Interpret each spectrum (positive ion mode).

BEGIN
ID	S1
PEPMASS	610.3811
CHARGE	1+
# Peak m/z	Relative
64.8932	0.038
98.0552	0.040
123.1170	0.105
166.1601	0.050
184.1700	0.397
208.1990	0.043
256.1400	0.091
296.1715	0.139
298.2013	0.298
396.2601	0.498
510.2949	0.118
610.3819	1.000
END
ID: Ion formula probably C26H58NO14+. The selected precursor is its M+2 isotope peak. Retention time: 0.9 min. Collision energy 30.

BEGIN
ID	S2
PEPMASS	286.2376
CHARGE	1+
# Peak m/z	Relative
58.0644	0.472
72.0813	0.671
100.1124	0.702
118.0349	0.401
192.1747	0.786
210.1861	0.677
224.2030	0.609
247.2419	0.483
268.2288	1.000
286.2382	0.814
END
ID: Ion formula probably C16H32NO3+. A better scan would help confirm this. The spectrum may be mixed. Retention time: 0.9 min. Collision energy 30.

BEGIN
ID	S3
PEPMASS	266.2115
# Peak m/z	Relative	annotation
60.0807	1.000	C3H10N+
82.9237	0.125
112.0754	0.140	C6H10NO+
208.0603	0.129
245.2396	0.134
248.2012	0.282	C16H26NO+ (loss of H2O)
266.2119	0.722	precursor
END
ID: Ion formula probably C16H28NO2+. The spectrum may be mixed. Retention time: 0.9 min. Collision energy 30.

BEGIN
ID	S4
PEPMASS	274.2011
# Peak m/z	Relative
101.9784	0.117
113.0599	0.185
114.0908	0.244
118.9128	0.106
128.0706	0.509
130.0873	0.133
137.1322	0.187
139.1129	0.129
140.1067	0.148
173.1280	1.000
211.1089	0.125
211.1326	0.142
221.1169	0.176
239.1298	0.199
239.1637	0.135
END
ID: Ion formula probably C14H28NO4+. A better scan would help confirm this. The spectrum may be mixed. Retention time: 0.9 min. Collision energy 30.

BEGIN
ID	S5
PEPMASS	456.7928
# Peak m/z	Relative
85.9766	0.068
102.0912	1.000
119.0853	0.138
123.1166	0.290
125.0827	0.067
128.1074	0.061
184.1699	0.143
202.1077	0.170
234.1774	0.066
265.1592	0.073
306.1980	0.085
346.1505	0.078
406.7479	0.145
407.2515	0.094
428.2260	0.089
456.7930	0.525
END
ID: Fragments with one fitting formula: 123.1166 C9H15+, 119.0853 C9H11+, 102.0912 C5H12NO+. Retention time: 0.9 min. Collision energy 30.

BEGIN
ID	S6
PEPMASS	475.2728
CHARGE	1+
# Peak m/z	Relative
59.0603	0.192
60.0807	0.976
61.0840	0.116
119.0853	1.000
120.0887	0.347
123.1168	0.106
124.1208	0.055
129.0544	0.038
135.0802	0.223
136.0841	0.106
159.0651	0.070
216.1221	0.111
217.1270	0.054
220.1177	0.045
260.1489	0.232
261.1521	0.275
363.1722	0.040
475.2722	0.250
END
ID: Fragments with one fitting formula: 159.0651 C7H11O4+, 135.0802 C9H11O+, 123.1168 C9H15+, 119.0853 C9H11+, 60.0807 C3H10N+, 59.0603 C2H7N2+. The spectrum may be mixed. Retention time: 0.9 min. Collision energy 30.

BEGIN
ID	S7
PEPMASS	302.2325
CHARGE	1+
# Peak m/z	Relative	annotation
60.0809	0.306	C3H10N+
85.0285	0.668	C4H5O2+
88.0756	0.426	C4H10NO+
95.0855	0.198	C7H11+
100.1122	0.702	C6H14N+
102.0911	0.377	C5H12NO+
113.0602	0.216	C6H9O2+
139.0759	0.237	C8H11O2+
159.0645	0.210	C7H11O4+
170.1186	0.345
176.8406	0.215
220.1168	0.317
302.2332	1.000	precursor
END
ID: Ion formula probably C16H32NO4+. The spectrum may be mixed. Retention time: 0.9 min. Collision energy 30.

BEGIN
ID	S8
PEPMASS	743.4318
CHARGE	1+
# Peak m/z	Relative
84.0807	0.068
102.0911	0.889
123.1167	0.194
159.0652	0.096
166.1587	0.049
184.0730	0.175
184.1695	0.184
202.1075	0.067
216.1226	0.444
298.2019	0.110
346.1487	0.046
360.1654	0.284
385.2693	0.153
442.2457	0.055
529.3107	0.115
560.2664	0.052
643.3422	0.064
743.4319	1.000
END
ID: Fragments with one fitting formula: 166.1587 C11H20N+, 159.0652 C7H11O4+, 123.1167 C9H15+, 102.0911 C5H12NO+, 84.0807 C5H10N+. Retention time: 0.9 min. Collision energy 30.

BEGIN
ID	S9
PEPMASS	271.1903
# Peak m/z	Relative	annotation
58.0651	0.754
63.8922	0.474
109.1013	0.803	C8H13+
121.1015	0.440	C9H13+
123.1167	1.000	C9H15+
127.0753	0.810	C7H11O2+
127.1115	0.876	C8H15O+
137.1339	0.445
151.1118	0.587	C10H15O+
235.1692	0.455	C15H23O2+ (loss of 2 H2O)
END
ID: Ion formula probably C15H27O4+. The spectrum may be mixed. Retention time: 0.9 min. Collision energy 30.

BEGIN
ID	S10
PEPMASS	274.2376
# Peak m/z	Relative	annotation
53.9543	0.045
62.0602	0.040	C2H8NO+
85.0646	0.049	C5H9O+
113.0592	0.051	C6H9O2+
114.0913	0.201	C6H12NO+
116.0707	0.250	C5H10NO2+
121.1011	0.073	C9H13+
128.0705	0.678	C6H10NO2+
130.0861	0.166	C6H12NO2+
173.1282	1.000
185.1287	0.095
193.1233	0.094
198.1502	0.064
211.1092	0.062
221.1163	0.066
239.1266	0.098
256.2276	0.050	C15H30NO2+ (loss of H2O)
274.2376	0.119	precursor
END
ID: Ion formula probably C15H32NO3+. A better scan would help confirm this. The spectrum may be mixed. Retention time: 0.8 min. Collision energy 30.

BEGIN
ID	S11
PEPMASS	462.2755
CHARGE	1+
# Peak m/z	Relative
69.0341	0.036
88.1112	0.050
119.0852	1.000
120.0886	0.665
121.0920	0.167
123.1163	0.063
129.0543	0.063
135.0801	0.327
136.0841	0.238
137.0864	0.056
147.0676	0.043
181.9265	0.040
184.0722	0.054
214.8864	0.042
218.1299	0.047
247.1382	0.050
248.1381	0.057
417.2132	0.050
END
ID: Fragments with one fitting formula: 135.0801 C9H11O+, 129.0543 C6H9O3+, 123.1163 C9H15+, 119.0852 C9H11+. Retention time: 0.9 min. Collision energy 30.

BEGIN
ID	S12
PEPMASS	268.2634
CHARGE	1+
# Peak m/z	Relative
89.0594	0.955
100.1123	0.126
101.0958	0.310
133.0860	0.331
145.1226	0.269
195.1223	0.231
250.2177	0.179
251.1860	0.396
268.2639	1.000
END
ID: Fragments with one fitting formula: 101.0958 C6H13O+, 100.1123 C6H14N+. The spectrum may be mixed. Retention time: 0.9 min. Collision energy 30.

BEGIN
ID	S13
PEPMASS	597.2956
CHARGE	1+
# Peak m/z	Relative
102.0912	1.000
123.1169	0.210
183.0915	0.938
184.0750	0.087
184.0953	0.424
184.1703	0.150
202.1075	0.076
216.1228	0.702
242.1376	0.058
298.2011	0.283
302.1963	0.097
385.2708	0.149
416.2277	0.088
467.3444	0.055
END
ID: Fragments with one fitting formula: 123.1169 C9H15+, 102.0912 C5H12NO+. Retention time: 0.9 min. Collision energy 30.

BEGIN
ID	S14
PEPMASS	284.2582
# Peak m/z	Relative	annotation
76.8756	0.208
84.0809	0.421	C5H10N+
123.1173	0.271	C9H15+
125.0963	0.238	C8H13O+
127.1117	0.399	C8H15O+
261.1172	0.251
266.2101	0.388
284.2577	1.000	precursor
END
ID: Ion formula probably C17H34NO2+. The spectrum may be mixed. Retention time: 0.9 min. Collision energy 30.

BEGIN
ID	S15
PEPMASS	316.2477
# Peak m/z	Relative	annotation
60.0805	0.024
62.0600	0.048	C2H8NO+
85.0645	0.028
102.0912	1.000	C5H12NO+
115.0387	0.044	C5H7O3+
123.1165	0.276	C9H15+
128.1068	0.053	C7H14NO+
133.0499	0.017
144.0649	0.015
159.0650	0.073	C7H11O4+
176.0917	0.263	C7H14NO4+
184.1695	0.176	C11H22NO+
216.1228	0.737	C10H18NO4+
260.1476	0.019
END
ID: Ion formula probably C17H34NO4+. The spectrum may be mixed. Retention time: 0.9 min. Collision energy 30.

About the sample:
Organism or sample type: Caenorhabditis elegans
Instrument: Thermo Orbitrap ID-X Tribrid
Run details: medium: NGM plates with OP50, 51 mM NaCl; method: positive mode lipidomics, C18; genotype: osm-8(dr170) ptr-23(dr180) double mutant; time: day 1 adult; material: whole worms (day 1 adults); sample source: C.Elegans tissue
Data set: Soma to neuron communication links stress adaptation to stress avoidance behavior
